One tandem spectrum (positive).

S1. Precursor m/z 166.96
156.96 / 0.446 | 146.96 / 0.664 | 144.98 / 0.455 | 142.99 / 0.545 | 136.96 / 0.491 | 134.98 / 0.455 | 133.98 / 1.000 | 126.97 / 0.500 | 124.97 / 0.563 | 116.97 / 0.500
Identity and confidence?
Reads as inorganic or metal-containing ion. (p = 0.65). It comes off at 620 s.

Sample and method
Instrument: maXis
Study design: Mass spectrometry of mouse samples from a maternal immune stimulation model of autism. Samples cover feces, intestine, cecum, brain and serum, plus plant feed and control runs.
Sample: run type: medium control; dose: 2 mg per 100 uL; material: plant feed
Study: Autism MIA mouse model 20140808
Tags: proteomics
